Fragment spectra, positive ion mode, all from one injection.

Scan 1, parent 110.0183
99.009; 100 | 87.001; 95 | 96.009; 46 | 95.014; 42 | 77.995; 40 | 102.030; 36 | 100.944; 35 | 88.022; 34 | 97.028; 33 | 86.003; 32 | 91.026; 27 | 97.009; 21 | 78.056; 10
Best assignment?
No formula scored well. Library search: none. tR 0.8 min.

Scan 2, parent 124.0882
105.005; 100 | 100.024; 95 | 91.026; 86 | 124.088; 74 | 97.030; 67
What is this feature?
Best ion formula, uncertain: C6H10N3+. This scan alone may not settle the call. Much of the strong signal is not assigned to this ion. tR 2.0 min.

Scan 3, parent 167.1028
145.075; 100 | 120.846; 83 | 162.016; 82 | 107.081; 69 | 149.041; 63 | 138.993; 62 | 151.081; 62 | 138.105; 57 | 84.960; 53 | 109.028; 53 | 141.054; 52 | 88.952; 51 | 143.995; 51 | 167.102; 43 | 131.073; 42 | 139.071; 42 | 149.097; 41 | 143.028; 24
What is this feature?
Losses from the precursor: C2H4 to 139.071, C2H4O2 to 107.081. No formula scored well. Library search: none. tR 2.1 min.

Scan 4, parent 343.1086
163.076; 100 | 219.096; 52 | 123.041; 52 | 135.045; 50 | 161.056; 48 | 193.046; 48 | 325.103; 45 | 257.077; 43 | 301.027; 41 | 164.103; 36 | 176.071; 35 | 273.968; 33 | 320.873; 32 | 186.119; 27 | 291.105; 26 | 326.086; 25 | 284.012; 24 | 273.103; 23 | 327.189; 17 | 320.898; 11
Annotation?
Tentative formulas, best first: C12H20N2NaO8+ 0.12. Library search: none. tR 2.2 min.

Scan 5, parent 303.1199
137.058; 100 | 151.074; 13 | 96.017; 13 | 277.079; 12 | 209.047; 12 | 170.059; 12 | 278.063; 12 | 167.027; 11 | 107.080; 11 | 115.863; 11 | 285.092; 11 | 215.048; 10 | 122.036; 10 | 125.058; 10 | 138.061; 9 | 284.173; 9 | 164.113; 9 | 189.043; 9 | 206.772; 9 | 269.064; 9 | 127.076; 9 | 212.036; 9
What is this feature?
Best ion formula, uncertain: C15H20NaO5+. Estimated probability 0.58. tR 2.2 min.
Peaks: 125.058 = C5H10NaO2+ loss of C10H10O3 | 127.076 = C7H11O2+ loss of C8H9NaO3 | 137.058 = C6H10NaO2+ loss of C9H10O3

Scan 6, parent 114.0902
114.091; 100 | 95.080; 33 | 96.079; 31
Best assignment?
Best ion formula, uncertain: C6H12NO+. This scan alone may not settle the call. tR 2.3 min.

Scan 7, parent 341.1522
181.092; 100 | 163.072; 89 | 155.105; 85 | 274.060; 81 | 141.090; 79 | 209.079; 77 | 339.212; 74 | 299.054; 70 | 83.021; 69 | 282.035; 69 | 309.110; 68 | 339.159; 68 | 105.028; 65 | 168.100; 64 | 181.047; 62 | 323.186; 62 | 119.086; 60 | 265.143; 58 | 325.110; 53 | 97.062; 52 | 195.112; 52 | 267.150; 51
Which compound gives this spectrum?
Losses from the precursor: C2H2O3 to 267.150. Fragments with one fitting formula: 119.086 C9H11+. No formula scored well. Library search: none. tR 3.3 min.

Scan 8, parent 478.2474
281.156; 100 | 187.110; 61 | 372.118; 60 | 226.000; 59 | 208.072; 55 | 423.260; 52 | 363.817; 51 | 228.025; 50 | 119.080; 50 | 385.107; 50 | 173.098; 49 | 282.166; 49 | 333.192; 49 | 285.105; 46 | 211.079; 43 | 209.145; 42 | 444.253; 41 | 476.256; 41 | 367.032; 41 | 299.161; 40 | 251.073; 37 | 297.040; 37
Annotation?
Fragments with one fitting formula: 119.080 C4H11N2O2+. No formula scored well. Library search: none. tR 3.6 min.

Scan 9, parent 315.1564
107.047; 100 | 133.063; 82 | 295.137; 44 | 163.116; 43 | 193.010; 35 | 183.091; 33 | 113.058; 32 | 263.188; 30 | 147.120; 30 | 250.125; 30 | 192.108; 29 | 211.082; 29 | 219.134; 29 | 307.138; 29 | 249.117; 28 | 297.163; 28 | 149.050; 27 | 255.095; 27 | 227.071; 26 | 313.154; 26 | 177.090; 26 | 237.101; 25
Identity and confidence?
Best ion formula, uncertain: C19H23O4+. This scan alone may not settle the call. Much of the strong signal is not assigned to this ion. tR 3.8 min.

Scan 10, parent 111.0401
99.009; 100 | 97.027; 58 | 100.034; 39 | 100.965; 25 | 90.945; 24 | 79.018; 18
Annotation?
No formula scored well. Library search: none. tR 3.9 min.

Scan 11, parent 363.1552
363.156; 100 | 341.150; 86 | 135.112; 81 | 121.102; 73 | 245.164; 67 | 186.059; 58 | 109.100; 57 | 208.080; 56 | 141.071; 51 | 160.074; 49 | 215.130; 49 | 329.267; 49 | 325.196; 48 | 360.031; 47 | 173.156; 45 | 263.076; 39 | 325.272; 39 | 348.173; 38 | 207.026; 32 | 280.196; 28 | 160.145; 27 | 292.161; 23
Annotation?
Losses from the precursor: C8H13NO5 to 160.074. Fragments with one fitting formula: 160.145 C7H18N3O+, 121.102 C9H13+. No formula scored well. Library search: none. tR 5.4 min.

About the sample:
Organism or sample type: Homo sapiens
Acquired on: maXis
Method: C18 positive ESI, maXis Q-TOF
Material: skin swab, Foot
Time: week 9
Clinical group: healthy
Treatment: personal products resumed
Study: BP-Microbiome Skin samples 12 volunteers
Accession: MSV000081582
